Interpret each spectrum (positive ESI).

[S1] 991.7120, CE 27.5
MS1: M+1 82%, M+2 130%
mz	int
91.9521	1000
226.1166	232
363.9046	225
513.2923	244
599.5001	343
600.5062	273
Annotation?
Ion formula probably C63H100KO6+. This ion alone may not settle the call. Much of the strong signal is not assigned to this ion. Eluted at 1178 s.

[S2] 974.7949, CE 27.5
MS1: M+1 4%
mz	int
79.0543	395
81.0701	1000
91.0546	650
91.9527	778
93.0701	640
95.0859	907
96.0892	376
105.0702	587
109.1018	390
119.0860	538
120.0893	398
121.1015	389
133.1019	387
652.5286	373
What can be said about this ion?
Small ions: 133.1019 C10H13+, 121.1015 C9H13+, 119.0860 C9H11+, 109.1018 C8H13+, 105.0702 C8H9+, 95.0859 C7H11+, 93.0701 C7H9+, 91.0546 C7H7+, 81.0701 C6H9+, 79.0543 C6H7+. Eluted at 1180 s.

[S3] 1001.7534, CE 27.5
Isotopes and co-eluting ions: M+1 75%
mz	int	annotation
81.0701	57	C6H9+
91.9501	224
91.9554	99
95.0861	64	C7H11+
105.0703	65	C8H9+
109.1018	66	C8H13+
669.4890	149
671.5026	75
675.5404	68	C45H71O4+
697.5171	345
810.9341	67
895.0511	58
946.7352	59
1001.7610	1000	C65H102NaO6+ (precursor)
What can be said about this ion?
Ion formula probably C65H102NaO6+. Eluted at 1186 s.

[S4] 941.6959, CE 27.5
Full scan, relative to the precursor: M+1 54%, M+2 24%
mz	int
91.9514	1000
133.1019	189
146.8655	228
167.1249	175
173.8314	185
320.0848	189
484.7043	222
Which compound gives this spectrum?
Composition C59H98KO6+; not identified further. This ion alone may not settle the call. Much of the strong signal is not assigned to this ion. Eluted at 1183 s.

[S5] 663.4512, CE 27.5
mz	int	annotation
57.0702	82	C4H9+
91.9507	312
137.9029	91
439.2049	267	C26H32O4P+
495.2674	1000	C30H40O4P+
551.3272	376	C34H48O4P+
Identity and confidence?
[M+H]+ of C42H63O4P; probably Tris(2,4-di-tert-butylphenyl)phosphate, CC(C)(C)c1ccc(OP(=O)(Oc2ccc(C(C)(C)C)cc2C(C)(C)C)Oc2ccc(C(C)(C)C)cc2C(C)(C)C)c(C(C)(C)C)c1 or a near isomer. Class: Organic phosphoric acids and derivatives. Estimated probability 0.78. Eluted at 1181 s.
Chance of each structure for C42H63O4P [M+H]+: Tris(2,4-di-tert-butylphenyl)phosphate, CC(C)(C)c1ccc(OP(=O)(Oc2ccc(C(C)(C)C)cc2C(C)(C)C)Oc2ccc(C(C)(C)C)cc2C(C)(C)C)c(C(C)(C)C)c1, p=41%; tris(3,5-ditert-butylphenyl) phosphate, CC(C)(C)c1cc(OP(=O)(Oc2cc(C(C)(C)C)cc(C(C)(C)C)c2)Oc2cc(C(C)(C)C)cc(C(C)(C)C)c2)cc(C(C)(C)C)c1, p=3%; other, p=56%

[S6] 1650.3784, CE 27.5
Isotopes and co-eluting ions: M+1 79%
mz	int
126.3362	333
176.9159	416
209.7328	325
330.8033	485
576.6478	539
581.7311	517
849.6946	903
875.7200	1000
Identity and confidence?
Ion formula probably C106H185O12+. This ion alone may not settle the call. Much of the strong signal is not assigned to this ion. Eluted at 1187 s.

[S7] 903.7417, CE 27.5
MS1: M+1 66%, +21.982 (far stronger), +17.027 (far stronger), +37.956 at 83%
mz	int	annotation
67.0546	663	C5H7+
81.0702	929	C6H9+
83.0857	406	C6H11+
93.0703	409	C7H9+
95.0858	812	C7H11+
109.1016	542	C8H13+
119.0859	380	C9H11+
121.1016	593	C9H13+
203.1801	506	C15H23+
269.2271	574	C20H29+
287.2379	1000	C20H31O+
337.2748	491	C21H37O3+
339.2907	474	C21H39O3+
903.7466	449	C59H99O6+ (precursor)
Annotation?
Ion formula probably C59H99O6+. Eluted at 1186 s.

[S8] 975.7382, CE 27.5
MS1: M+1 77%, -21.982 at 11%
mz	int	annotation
81.0702	92	C6H9+
91.0548	66	C7H7+
91.9511	62
93.0705	59	C7H9+
95.0863	78	C7H11+
109.1022	51	C8H13+
353.2502	59	C24H33O2+
645.4875	235
647.5045	63
649.5151	83	C41H70NaO4+
671.5032	244
693.4915	65
695.5045	128
975.7445	1000	C63H100NaO6+ (precursor)
What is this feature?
Ion formula probably C63H100NaO6+. Eluted at 1186 s.

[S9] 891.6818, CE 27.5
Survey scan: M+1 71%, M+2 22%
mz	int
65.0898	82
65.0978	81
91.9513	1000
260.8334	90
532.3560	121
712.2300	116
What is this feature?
Ion formula probably C55H96KO6+. This ion alone may not settle the call. Much of the strong signal is not assigned to this ion. Eluted at 1189 s.

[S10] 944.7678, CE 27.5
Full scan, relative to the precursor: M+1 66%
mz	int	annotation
67.0545	690	C5H7+
79.0545	568	C6H7+
81.0701	828	C6H9+
91.0545	787	C7H7+
93.0702	694	C7H9+
95.0858	1000	C7H11+
105.0704	655	C8H9+
109.1015	495	C8H13+
119.0859	746	C9H11+
131.0860	597	C10H11+
133.1016	592	C10H13+
203.1801	722	C15H23+
313.2745	829	C19H37O3+
623.5033	568	C41H67O4+
Identity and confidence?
Ion formula probably C61H102NO6+. Class: Glycerolipids. This scan alone may not settle the call. Estimated probability 0.89. Eluted at 1188 s.

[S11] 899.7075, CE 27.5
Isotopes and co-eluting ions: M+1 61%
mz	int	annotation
67.0549	65	C5H7+
81.0704	83	C6H9+
91.9531	60
95.0859	81	C7H11+
99.9688	49
121.1024	49	C9H13+
123.1179	38	C9H15+
327.2329	43
337.2768	47	C21H37O3+
573.4896	133
595.4700	216
619.4698	139
645.4881	189
899.7130	1000	C57H96NaO6+ (precursor)
Annotation?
Ion formula probably C57H96NaO6+. Eluted at 1176 s.

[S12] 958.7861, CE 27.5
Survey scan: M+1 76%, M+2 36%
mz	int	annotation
67.0546	650	C5H7+
81.0702	1000	C6H9+
91.0547	692	C7H7+
91.9483	496
91.9543	652
93.0702	493	C7H9+
95.0859	976	C7H11+
107.0861	568	C8H11+
109.1017	498	C8H13+
121.1013	522	C9H13+
133.1015	456	C10H13+
203.1787	478	C15H23+
337.2737	690	C21H37O3+
649.5197	385	C43H69O4+
What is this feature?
C62H104NO6+; most likely C62H100O6 as [M+NH4]+. No structure assigned. Estimated probability 0.71. Eluted at 1189 s.

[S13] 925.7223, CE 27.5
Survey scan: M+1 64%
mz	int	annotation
67.0547	53	C5H7+
81.0702	102	C6H9+
91.9497	57
95.0859	78	C7H11+
102.8595	54
109.1019	43	C8H13+
123.1177	39	C9H15+
327.2322	36
337.2739	85
599.5071	101
621.4890	187
623.5070	92
645.4873	344
925.7287	1000	C59H98NaO6+ (precursor)
Annotation?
Ion formula probably C59H98NaO6+. Eluted at 1183 s.

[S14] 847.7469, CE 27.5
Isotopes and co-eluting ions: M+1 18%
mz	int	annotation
67.0546	444	C5H7+
81.0702	778	C6H9+
83.0857	241	C6H11+
91.9524	427
95.0858	783	C7H11+
96.0893	283
109.1017	381	C8H13+
123.1173	244	C9H15+
547.4721	236
548.4780	511
549.4801	1000
550.4846	663	C34H64NO4+
601.5118	383
602.5139	368	C38H68NO4+
Identity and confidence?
Ion formula probably C52H99N2O6+. This ion alone may not settle the call. Estimated probability 0.65. Eluted at 1186 s.

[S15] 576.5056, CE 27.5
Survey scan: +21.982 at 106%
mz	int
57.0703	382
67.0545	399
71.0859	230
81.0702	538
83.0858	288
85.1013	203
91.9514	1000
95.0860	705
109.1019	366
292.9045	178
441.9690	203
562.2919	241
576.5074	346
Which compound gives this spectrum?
Ion formula probably C37H67O4+. What was isolated is the M+1 isotope of that ion. Estimated probability 0.78. Eluted at 1178 s.

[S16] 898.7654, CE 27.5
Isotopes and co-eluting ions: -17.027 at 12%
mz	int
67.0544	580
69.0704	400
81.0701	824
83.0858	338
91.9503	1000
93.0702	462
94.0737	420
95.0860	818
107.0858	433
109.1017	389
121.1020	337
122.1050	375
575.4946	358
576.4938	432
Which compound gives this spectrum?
Small ions: 121.1020 C9H13+, 109.1017 C8H13+, 107.0858 C8H11+, 95.0860 C7H11+, 93.0702 C7H9+, 83.0858 C6H11+, 81.0701 C6H9+, 69.0704 C5H9+, 67.0544 C5H7+. Eluted at 1176 s.

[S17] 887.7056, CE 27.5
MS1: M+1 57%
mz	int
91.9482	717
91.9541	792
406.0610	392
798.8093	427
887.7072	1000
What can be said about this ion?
Composition C56H96NaO6+; not identified further. This ion alone may not settle the call. Much of the strong signal is not assigned to this ion. Eluted at 1176 s.

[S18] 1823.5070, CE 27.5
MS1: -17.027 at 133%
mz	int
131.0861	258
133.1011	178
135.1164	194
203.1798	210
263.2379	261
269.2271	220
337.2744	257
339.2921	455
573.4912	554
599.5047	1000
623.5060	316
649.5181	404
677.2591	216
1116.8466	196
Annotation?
Ion formula probably C118H200NO12+. This ion alone may not settle the call. Much of the strong signal is not assigned to this ion. Eluted at 1189 s.

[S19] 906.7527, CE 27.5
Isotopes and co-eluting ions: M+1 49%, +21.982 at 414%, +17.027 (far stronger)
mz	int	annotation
67.0546	542	C5H7+
69.0703	407	C5H9+
79.0545	377	C6H7+
81.0703	774	C6H9+
91.9482	686
91.9542	823
93.0702	404	C7H9+
95.0860	1000	C7H11+
107.0862	454	C8H11+
109.1021	435	C8H13+
119.0863	490	C9H11+
133.1010	381	C10H13+
344.6546	367
522.0687	397
Annotation?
Ion formula probably C58H100NO6+. Eluted at 1186 s.

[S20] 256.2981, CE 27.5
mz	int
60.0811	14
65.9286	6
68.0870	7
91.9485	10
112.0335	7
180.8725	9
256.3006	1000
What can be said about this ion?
Ion formula probably C17H38N+. This scan alone may not settle the call. Eluted at 1181 s.

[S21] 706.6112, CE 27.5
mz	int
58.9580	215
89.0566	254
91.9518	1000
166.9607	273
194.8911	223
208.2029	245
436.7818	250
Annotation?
Ion formula probably C47H80NO3+. This ion alone may not settle the call. Much of the strong signal is not assigned to this ion. Eluted at 1181 s.

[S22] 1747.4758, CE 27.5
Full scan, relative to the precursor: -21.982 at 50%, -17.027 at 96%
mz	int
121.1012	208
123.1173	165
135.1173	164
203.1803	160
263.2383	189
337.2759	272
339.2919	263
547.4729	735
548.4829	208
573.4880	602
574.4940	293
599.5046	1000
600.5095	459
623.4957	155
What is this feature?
Composition C112H196NO12+; not identified further. This ion alone may not settle the call. Much of the strong signal is not assigned to this ion. Eluted at 1186 s.

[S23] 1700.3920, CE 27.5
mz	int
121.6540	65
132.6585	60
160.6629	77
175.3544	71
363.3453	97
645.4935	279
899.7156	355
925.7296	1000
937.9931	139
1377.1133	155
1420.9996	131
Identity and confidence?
Ion formula probably C108H188NaO12+. This ion alone may not settle the call. Much of the strong signal is not assigned to this ion. Eluted at 1181 s.

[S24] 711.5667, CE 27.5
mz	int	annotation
83.9300	169
91.9514	180
108.8754	135
221.0349	148
343.2247	1000	C20H32NaO3+
411.1750	151
711.5663	577	C47H76NaO3+ (precursor)
What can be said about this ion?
Likely the lipid CE 20:4;O (C47H76O3, [M+Na]+). This scan alone may not settle the call. Estimated probability 0.74. Eluted at 1181 s.

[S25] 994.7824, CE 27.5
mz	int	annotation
79.0545	91	C6H7+
81.0702	144	C6H9+
91.0543	177	C7H7+
91.9510	188
93.0702	157	C7H9+
95.0859	138	C7H11+
105.0704	124	C8H9+
119.0859	161	C9H11+
131.0860	85	C10H11+
133.1016	98	C10H13+
203.1807	117	C15H23+
622.4851	106	C40H64NO4+
646.4866	171	C42H64NO4+
926.7329	1000	C60H96NO6+ loss of C5H8
Annotation?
Composition C65H104NO6+; not identified further. Class: Glycerolipids. This scan alone may not settle the call. Estimated probability 0.98. The spectrum may be mixed. Eluted at 1177 s.

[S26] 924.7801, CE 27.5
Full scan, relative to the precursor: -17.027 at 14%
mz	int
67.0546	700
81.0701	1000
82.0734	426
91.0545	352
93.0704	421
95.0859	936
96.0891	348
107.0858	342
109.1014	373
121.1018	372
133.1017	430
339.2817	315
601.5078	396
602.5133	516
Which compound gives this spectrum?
Small ions: 133.1017 C10H13+, 121.1018 C9H13+, 109.1014 C8H13+, 107.0858 C8H11+, 95.0859 C7H11+, 93.0704 C7H9+, 91.0545 C7H7+, 81.0701 C6H9+, 67.0546 C5H7+. Eluted at 1183 s.

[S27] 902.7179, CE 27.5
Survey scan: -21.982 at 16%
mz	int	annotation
67.0547	51	C5H7+
81.0702	89	C6H9+
91.9477	84
91.9539	145
95.0858	78	C7H11+
121.1017	60	C9H13+
172.8732	48
597.4738	116
598.4814	97
621.4802	81
647.4885	91
648.5002	65
736.2982	56
902.7218	1000	C56H97NNaO6+ (precursor)
Identity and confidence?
Ion formula probably C56H97NNaO6+. This ion alone may not settle the call. Estimated probability 0.70. Eluted at 1176 s.

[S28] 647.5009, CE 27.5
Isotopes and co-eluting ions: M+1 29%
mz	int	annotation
67.0546	687	C5H7+
69.0704	533	C5H9+
81.0703	837	C6H9+
83.0858	573	C6H11+
91.0545	880	C7H7+
91.9495	1000
93.0702	495	C7H9+
95.0859	648	C7H11+
105.0705	373	C8H9+
119.0858	672	C9H11+
131.0865	587	C10H11+
133.1014	568	C10H13+
476.5569	538
580.2950	421
Annotation?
Ion formula probably C43H67O4+. This scan alone may not settle the call. Estimated probability 0.86. Eluted at 1174 s.

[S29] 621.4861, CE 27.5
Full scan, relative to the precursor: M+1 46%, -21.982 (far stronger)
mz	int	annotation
57.0704	489	C4H9+
67.0546	702	C5H7+
71.0859	432	C5H11+
79.0545	765	C6H7+
81.0702	997	C6H9+
91.0546	698	C7H7+
91.9486	586
91.9549	416
93.0704	1000	C7H9+
95.0860	922	C7H11+
105.0702	594	C8H9+
107.0860	593	C8H11+
119.0859	486	C9H11+
121.1015	546	C9H13+
What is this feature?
Ion formula probably C41H65O4+. Eluted at 1186 s.

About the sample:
Species: Mus musculus
Acquired on: Thermo Q Exactive Orbitrap
Material: blood plasma
Medium: high-fat diet
Treatment: dimethyl fumarate
Sample metadata: diet: HFD; sample source: Plasma; chromatography: Reversed phase; Thermo Acclaim C30 (150 x 2.1mm,3um)
Dataset: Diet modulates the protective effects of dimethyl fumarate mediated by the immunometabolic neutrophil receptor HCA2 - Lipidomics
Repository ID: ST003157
